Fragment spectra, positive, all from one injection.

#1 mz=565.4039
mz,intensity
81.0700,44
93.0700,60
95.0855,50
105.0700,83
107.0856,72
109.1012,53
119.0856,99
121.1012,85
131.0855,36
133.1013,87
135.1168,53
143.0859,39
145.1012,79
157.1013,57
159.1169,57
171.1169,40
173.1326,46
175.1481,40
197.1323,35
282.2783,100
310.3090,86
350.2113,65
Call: Likely formula C40H52O2 ([M+H]+, ion C40H53O2+). tR 340 s.
Annotated peaks: 197.1323 = C15H17+; 175.1481 = C13H19+; 173.1326 = C13H17+; 171.1169 = C13H15+; 159.1169 = C12H15+; 157.1013 = C12H13+; 145.1012 = C11H13+; 143.0859 = C11H11+; 135.1168 = C10H15+; 133.1013 = C10H13+; 131.0855 = C10H11+; 121.1012 = C9H13+; 119.0856 = C9H11+; 109.1012 = C8H13+; 107.0856 = C8H11+; 105.0700 = C8H9+; 95.0855 = C7H11+; 93.0700 = C7H9+; 81.0700 = C6H9+
Chance of each structure for C40H52O2 [M+H]+: Alloxanthin, CC(C#CC1=C(C)CC(O)CC1(C)C)=CC=CC(C)=CC=CC=C(C)C=CC=C(C)C#CC1=C(C)CC(O)CC1(C)C: 0.15; none of these: 0.85

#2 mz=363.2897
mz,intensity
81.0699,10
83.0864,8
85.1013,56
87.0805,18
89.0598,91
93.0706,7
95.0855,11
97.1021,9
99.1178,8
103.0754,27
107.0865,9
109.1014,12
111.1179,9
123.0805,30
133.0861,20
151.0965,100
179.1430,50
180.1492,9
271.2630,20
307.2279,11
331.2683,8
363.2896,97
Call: Ion formula C23H39O3+; adduct and structure open. tR 342 s.
Annotated peaks: 363.2896 = C23H39O3+ (precursor); 307.2279 = C19H31O3+ loss of C4H8; 271.2630 = C17H35O2+ loss of C6H4O; 179.1430 = C12H19O+; 123.0805 = C8H11O+; 109.1014 = C8H13+; 107.0865 = C8H11+; 103.0754 = C5H11O2+; 99.1178 = C7H15+; 97.1021 = C7H13+; 95.0855 = C7H11+; 93.0706 = C7H9+; 87.0805 = C5H11O+; 85.1013 = C6H13+; 83.0864 = C6H11+; 81.0699 = C6H9+
Chance of each structure for C23H38O3 [M+H]+: methyl 11-(3,4-dimethyl-5-pentylfuran-2-yl)undec-10-enoate, CCCCCc1oc(C=CCCCCCCCCC(=O)OC)c(C)c1C: 0.18; none of these: 0.82

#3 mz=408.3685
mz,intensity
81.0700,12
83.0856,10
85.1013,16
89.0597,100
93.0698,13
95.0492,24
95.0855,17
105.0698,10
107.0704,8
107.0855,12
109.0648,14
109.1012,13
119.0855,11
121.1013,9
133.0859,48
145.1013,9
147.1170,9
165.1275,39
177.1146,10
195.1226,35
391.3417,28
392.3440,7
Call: Best ion formula, uncertain: C22H50NO5+. tR 344 s.
Annotated peaks: 391.3417 = C22H47O5+ loss of NH3; 195.1226 = C8H19O5+; 165.1275 = C11H17O+; 147.1170 = C11H15+; 145.1013 = C11H13+; 121.1013 = C9H13+; 119.0855 = C9H11+; 109.1012 = C8H13+; 109.0648 = C7H9O+; 107.0855 = C8H11+; 107.0704 = C4H11O3+; 105.0698 = C8H9+; 95.0855 = C7H11+; 95.0492 = C6H7O+; 93.0698 = C7H9+; 85.1013 = C6H13+; 83.0856 = C6H11+; 81.0700 = C6H9+
Chance of each structure for C22H46O5 [M+NH4]+: 2-[2-[2-(2-tetradecoxyethoxy)ethoxy]ethoxy]ethanol, CCCCCCCCCCCCCCOCCOCCOCCOCCO: 0.21; none of these: 0.79

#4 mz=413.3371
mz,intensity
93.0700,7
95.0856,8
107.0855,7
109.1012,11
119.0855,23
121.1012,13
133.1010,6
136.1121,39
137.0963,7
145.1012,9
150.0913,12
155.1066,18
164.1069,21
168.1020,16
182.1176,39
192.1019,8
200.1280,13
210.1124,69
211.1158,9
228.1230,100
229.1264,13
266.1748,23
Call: Best ion formula, uncertain: C23H45N2O4+. tR 341 s.
Annotated peaks: 228.1230 = C11H18NO4+; 210.1124 = C11H16NO3+; 200.1280 = C10H18NO3+; 192.1019 = C11H14NO2+; 182.1176 = C10H16NO2+; 168.1020 = C9H14NO2+; 164.1069 = C10H14NO+; 155.1066 = C9H15O2+; 150.0913 = C9H12NO+; 145.1012 = C11H13+; 137.0963 = C9H13O+; 136.1121 = C9H14N+; 133.1010 = C10H13+; 121.1012 = C9H13+; 119.0855 = C9H11+; 109.1012 = C8H13+; 107.0855 = C8H11+; 95.0856 = C7H11+; 93.0700 = C7H9+

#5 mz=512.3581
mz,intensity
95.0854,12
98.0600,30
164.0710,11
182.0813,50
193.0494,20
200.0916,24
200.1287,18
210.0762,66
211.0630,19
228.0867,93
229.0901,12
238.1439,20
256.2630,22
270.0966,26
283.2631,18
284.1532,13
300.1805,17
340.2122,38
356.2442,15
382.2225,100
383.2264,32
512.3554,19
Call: Likely formula C28H49NO7 ([M+H]+, ion C28H50NO7+). This scan alone may not settle the call. tR 340 s.
Annotated peaks: 512.3554 = C28H50NO7+ (precursor); 382.2225 = C20H32NO6+; 356.2442 = C19H34NO5+; 340.2122 = C18H30NO5+; 300.1805 = C15H26NO5+; 283.2631 = C18H35O2+; 270.0966 = C12H16NO6+; 256.2630 = C16H34NO+; 238.1439 = C13H20NO3+; 228.0867 = C10H14NO5+; 211.0630 = C13H9NO2+•; 210.0762 = C10H12NO4+; 200.1287 = C10H18NO3+; 200.0916 = C9H14NO4+; 193.0494 = C10H9O4+; 182.0813 = C9H12NO3+; 164.0710 = C9H10NO2+; 98.0600 = C5H8NO+; 95.0854 = C7H11+

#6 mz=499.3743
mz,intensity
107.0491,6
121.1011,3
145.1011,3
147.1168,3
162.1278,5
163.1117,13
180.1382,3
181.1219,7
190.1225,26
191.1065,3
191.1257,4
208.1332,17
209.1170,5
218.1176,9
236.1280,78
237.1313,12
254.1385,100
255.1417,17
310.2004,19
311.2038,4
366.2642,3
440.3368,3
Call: Best ion formula, uncertain: C27H51N2O6+. tR 341 s.
Annotated peaks: 310.2004 = C17H28NO4+; 254.1385 = C13H20NO4+; 236.1280 = C13H18NO3+; 218.1176 = C13H16NO2+; 209.1170 = C12H17O3+; 208.1332 = C12H18NO2+; 190.1225 = C12H16NO+; 181.1219 = C11H17O2+; 163.1117 = C11H15O+; 162.1278 = C11H16N+; 107.0491 = C7H7O+

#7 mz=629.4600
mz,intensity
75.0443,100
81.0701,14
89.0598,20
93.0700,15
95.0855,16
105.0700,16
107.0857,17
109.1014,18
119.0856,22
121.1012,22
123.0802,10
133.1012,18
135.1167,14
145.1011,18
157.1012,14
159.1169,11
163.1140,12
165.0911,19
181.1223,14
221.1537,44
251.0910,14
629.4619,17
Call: Formula candidates: C35H65O9+ 0.23. Low-mass fragments fit 159.1169 C12H15+, 157.1012 C12H13+, 145.1011 C11H13+, 135.1167 C10H15+, 133.1012 C10H13+, 121.1012 C9H13+, 119.0856 C9H11+, 109.1014 C8H13+, 107.0857 C8H11+, 105.0700 C8H9+, 95.0855 C7H11+, 93.0700 C7H9+, 89.0598 C4H9O2+, 81.0701 C6H9+, 75.0443 C3H7O2+. Often a marker: 89.0598 (polyethylene glycol unit); isomers are possible. tR 340 s.

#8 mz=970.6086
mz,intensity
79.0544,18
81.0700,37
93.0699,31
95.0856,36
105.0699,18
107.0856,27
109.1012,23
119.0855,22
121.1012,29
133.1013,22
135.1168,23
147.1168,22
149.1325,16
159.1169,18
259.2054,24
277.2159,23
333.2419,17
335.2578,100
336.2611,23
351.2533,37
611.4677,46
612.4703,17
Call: Low-mass fragments fit 159.1169 C12H15+, 149.1325 C11H17+, 147.1168 C11H15+, 135.1168 C10H15+, 133.1013 C10H13+, 121.1012 C9H13+, 119.0855 C9H11+, 109.1012 C8H13+, 107.0856 C8H11+, 105.0699 C8H9+, 95.0856 C7H11+, 93.0699 C7H9+, 81.0700 C6H9+, 79.0544 C6H7+. tR 343 s.

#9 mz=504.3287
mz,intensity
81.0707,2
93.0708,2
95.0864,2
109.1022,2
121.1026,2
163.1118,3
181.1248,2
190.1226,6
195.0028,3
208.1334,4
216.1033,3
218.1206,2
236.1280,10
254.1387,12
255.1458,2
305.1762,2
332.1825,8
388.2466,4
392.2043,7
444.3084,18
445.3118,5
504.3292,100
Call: Best ion formula, uncertain: C24H51KNO7+. This ion alone may not settle the call. tR 341 s.
Annotated peaks: 504.3292 = C24H51KNO7+ (precursor); 444.3084 = C22H47KNO5+ loss of C2H4O2; 392.2043 = C16H35KNO7+; 388.2466 = C18H39KNO5+; 332.1825 = C14H31KNO5+; 208.1334 = C12H18NO2+; 190.1226 = C12H16NO+; 163.1118 = C11H15O+; 109.1022 = C8H13+; 95.0864 = C7H11+; 93.0708 = C7H9+; 81.0707 = C6H9+

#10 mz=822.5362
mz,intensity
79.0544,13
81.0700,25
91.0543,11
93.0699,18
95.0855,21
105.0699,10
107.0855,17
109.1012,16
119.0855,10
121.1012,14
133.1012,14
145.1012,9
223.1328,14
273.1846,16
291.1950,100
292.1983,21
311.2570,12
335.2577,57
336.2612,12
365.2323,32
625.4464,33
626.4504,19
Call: Likely formula C45H72O12 ([M+NH4]+, ion C45H76NO12+). tR 342 s.
Annotated peaks: 626.4504 = C31H64NO11+; 625.4464 = C39H61O6+; 365.2323 = C21H33O5+; 335.2577 = C21H35O3+; 311.2570 = C19H35O3+; 291.1950 = C18H27O3+; 273.1846 = C18H25O2+; 223.1328 = C13H19O3+; 145.1012 = C11H13+; 133.1012 = C10H13+; 121.1012 = C9H13+; 119.0855 = C9H11+; 109.1012 = C8H13+; 107.0855 = C8H11+; 105.0699 = C8H9+; 95.0855 = C7H11+; 93.0699 = C7H9+; 91.0543 = C7H7+; 81.0700 = C6H9+; 79.0544 = C6H7+

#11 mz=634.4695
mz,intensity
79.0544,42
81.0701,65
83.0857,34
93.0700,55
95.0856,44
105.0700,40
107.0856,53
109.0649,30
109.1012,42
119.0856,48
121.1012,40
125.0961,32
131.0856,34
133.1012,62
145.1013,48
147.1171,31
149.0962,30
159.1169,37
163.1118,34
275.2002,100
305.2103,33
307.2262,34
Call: Best ion formula, uncertain: C37H64NO7+. tR 345 s.
Annotated peaks: 307.2262 = C19H31O3+; 305.2103 = C19H29O3+; 275.2002 = C18H27O2+; 163.1118 = C11H15O+; 159.1169 = C12H15+; 149.0962 = C10H13O+; 147.1171 = C11H15+; 145.1013 = C11H13+; 133.1012 = C10H13+; 131.0856 = C10H11+; 125.0961 = C8H13O+; 121.1012 = C9H13+; 119.0856 = C9H11+; 109.1012 = C8H13+; 109.0649 = C7H9O+; 107.0856 = C8H11+; 105.0700 = C8H9+; 95.0856 = C7H11+; 93.0700 = C7H9+; 83.0857 = C6H11+; 81.0701 = C6H9+; 79.0544 = C6H7+

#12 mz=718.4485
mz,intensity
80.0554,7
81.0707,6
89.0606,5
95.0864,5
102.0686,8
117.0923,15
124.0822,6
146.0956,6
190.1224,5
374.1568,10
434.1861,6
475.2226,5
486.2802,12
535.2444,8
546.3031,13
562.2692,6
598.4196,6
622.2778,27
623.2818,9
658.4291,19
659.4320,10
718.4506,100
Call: Mass differences fit C2H4O2 to 658.4291. Low-mass fragments fit 146.0956 C10H12N+, 95.0864 C7H11+, 89.0606 C4H9O2+, 81.0707 C6H9+. Often a marker: 89.0606 (polyethylene glycol unit); isomers are possible. tR 343 s.

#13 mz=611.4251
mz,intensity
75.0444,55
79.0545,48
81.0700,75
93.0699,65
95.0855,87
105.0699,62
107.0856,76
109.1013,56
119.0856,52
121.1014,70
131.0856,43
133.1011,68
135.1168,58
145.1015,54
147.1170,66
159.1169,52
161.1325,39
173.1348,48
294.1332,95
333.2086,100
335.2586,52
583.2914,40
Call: Low-mass fragments fit 161.1325 C12H17+, 159.1169 C12H15+, 147.1170 C11H15+, 145.1015 C11H13+, 135.1168 C10H15+, 133.1011 C10H13+, 131.0856 C10H11+, 121.1014 C9H13+, 119.0856 C9H11+, 109.1013 C8H13+, 107.0856 C8H11+, 105.0699 C8H9+, 95.0855 C7H11+, 93.0699 C7H9+, 81.0700 C6H9+, 79.0545 C6H7+, 75.0444 C3H7O2+. tR 344 s.

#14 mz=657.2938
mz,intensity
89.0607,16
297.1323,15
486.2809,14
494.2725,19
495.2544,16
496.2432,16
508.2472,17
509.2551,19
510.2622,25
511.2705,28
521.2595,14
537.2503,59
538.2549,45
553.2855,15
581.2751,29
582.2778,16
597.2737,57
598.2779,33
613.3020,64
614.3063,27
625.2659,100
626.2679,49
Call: Mass differences fit CH4O to 625.2659, CO2 to 613.3020, C2H4O2 to 597.2737. tR 347 s.

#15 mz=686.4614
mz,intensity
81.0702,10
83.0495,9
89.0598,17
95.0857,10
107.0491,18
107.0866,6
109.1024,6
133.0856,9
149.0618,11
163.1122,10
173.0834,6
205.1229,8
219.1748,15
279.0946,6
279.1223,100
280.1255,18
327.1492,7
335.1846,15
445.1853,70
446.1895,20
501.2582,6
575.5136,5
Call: Best ion formula, uncertain: C40H64NO8+. tR 347 s.
Annotated peaks: 445.1853 = C24H29O8+; 335.1846 = C19H27O5+; 279.1223 = C15H19O5+; 219.1748 = C15H23O+; 205.1229 = C13H17O2+; 163.1122 = C11H15O+; 107.0491 = C7H7O+; 95.0857 = C7H11+; 83.0495 = C5H7O+; 81.0702 = C6H9+
Chance of each structure for C40H60O8 [M+NH4]+: CC(C)(C)c1cc(CCC(=O)OCC2(COC(=O)CCc3cc(C(C)(C)C)c(O)c(C(C)(C)C)c3)COCOC2)cc(C(C)(C)C)c1O (in silico): 0.15; none of these: 0.85

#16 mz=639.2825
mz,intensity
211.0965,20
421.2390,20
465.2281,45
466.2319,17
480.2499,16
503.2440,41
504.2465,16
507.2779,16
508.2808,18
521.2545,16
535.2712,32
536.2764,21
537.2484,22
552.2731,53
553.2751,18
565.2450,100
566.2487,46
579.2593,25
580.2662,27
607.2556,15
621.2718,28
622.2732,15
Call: Best ion formula, uncertain: C36H39N4O7+. Likely class: Tetrapyrroles and derivatives. tR 347 s.
Annotated peaks: 621.2718 = C36H37N4O6+ loss of H2O; 607.2556 = C35H35N4O6+ loss of CH4O; 579.2593 = C34H35N4O5+ loss of C2H4O2; 565.2450 = C33H33N4O5+ loss of C3H6O2; 537.2484 = C32H33N4O4+; 508.2808 = C32H36N4O2+•; 507.2779 = C32H35N4O2+; 480.2499 = C27H34N3O5+; 211.0965 = C11H15O4+

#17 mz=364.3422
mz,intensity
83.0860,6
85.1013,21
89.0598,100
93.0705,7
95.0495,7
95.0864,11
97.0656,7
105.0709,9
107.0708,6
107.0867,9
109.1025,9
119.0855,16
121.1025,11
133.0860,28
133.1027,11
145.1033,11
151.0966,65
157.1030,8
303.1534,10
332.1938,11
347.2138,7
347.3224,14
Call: Likely formula C20H42O4 ([M+NH4]+, ion C20H46NO4+). Likely class: Organooxygen compounds. tR 345 s.
Annotated peaks: 151.0966 = C6H15O4+; 119.0855 = C9H11+; 107.0708 = C4H11O3+; 97.0656 = C6H9O+; 95.0864 = C7H11+; 95.0495 = C6H7O+; 93.0705 = C7H9+; 85.1013 = C6H13+; 83.0860 = C6H11+
Chance of each structure for C20H42O4 [M+NH4]+: 2-[2-(2-tetradecoxyethoxy)ethoxy]ethanol, CCCCCCCCCCCCCCOCCOCCOCCO: 0.38; none of these: 0.62

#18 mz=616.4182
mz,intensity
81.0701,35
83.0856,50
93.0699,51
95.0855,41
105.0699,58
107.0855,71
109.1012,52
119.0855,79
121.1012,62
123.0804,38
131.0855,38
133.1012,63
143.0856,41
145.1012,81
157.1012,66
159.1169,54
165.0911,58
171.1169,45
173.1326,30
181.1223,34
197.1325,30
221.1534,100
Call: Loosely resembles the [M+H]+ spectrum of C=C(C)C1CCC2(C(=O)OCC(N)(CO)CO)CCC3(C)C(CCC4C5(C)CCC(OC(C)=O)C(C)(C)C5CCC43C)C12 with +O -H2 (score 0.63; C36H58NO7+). Formula candidates: C36H58NO7+ 0.19. Low-mass fragments fit 173.1326 C13H17+, 171.1169 C13H15+, 159.1169 C12H15+, 157.1012 C12H13+, 145.1012 C11H13+, 143.0856 C11H11+, 133.1012 C10H13+, 131.0855 C10H11+, 121.1012 C9H13+, 119.0855 C9H11+, 109.1012 C8H13+, 107.0855 C8H11+, 105.0699 C8H9+, 95.0855 C7H11+, 93.0699 C7H9+, 83.0856 C6H11+, 81.0701 C6H9+. tR 341 s.

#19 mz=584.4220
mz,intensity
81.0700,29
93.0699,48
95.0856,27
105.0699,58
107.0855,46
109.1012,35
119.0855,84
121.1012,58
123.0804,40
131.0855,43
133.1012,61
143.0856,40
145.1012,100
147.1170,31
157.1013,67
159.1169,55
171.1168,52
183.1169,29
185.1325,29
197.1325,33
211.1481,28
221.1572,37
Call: Low-mass fragments fit 171.1168 C13H15+, 159.1169 C12H15+, 157.1013 C12H13+, 147.1170 C11H15+, 145.1012 C11H13+, 143.0856 C11H11+, 133.1012 C10H13+, 131.0855 C10H11+, 121.1012 C9H13+, 119.0855 C9H11+, 109.1012 C8H13+, 107.0855 C8H11+, 105.0699 C8H9+, 95.0856 C7H11+, 93.0699 C7H9+, 81.0700 C6H9+. tR 347 s.

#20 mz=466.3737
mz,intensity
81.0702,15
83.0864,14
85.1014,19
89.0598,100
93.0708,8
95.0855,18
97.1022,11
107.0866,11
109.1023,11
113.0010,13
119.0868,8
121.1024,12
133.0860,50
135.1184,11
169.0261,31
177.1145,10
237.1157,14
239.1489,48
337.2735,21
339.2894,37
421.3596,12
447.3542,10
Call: Likely formula C24H48O7 ([M+NH4]+, ion C24H52NO7+). tR 345 s.
Annotated peaks: 339.2894 = C21H39O3+; 337.2735 = C21H37O3+; 239.1489 = C10H23O6+; 97.1022 = C7H13+; 95.0855 = C7H11+; 93.0708 = C7H9+; 85.1014 = C6H13+; 83.0864 = C6H11+; 81.0702 = C6H9+

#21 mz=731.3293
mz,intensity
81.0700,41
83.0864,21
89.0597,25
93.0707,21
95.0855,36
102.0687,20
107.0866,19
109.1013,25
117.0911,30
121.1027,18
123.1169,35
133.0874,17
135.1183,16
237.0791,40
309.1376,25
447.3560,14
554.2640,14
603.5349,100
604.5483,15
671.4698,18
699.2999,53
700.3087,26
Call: Low-mass fragments fit 123.1169 C9H15+, 117.0911 C6H13O2+, 109.1013 C8H13+, 95.0855 C7H11+, 93.0707 C7H9+, 89.0597 C4H9O2+, 83.0864 C6H11+, 81.0700 C6H9+. Often a marker: 89.0597 (polyethylene glycol unit); isomers are possible. tR 343 s.

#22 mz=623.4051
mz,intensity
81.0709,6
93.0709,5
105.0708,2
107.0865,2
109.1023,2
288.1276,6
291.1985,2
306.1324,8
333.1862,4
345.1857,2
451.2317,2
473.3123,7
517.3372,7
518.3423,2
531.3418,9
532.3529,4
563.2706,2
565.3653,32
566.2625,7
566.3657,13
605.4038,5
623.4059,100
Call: Best ion formula, uncertain: C37H55N2O6+. tR 342 s.
Annotated peaks: 623.4059 = C37H55N2O6+ (precursor); 565.3653 = C34H49N2O5+ loss of C3H6O; 531.3418 = C30H47N2O6+ loss of C7H8; 517.3372 = C30H47NO6+•; 473.3123 = C28H43NO5+•; 345.1857 = C24H25O2+; 333.1862 = C23H25O2+; 306.1324 = C16H20NO5+; 107.0865 = C8H11+; 105.0708 = C8H9+; 93.0709 = C7H9+; 81.0709 = C6H9+

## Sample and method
Organism or sample type: Zea mays with Bacillus subtilis
MS platform: Q-Exactive
Preparation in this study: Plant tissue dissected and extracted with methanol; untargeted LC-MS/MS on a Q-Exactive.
Material: corn plant tissue
Extract: methanol
Treatment: Bacillus subtilis inoculation
Dataset: Corn-Bacillus Interaction V
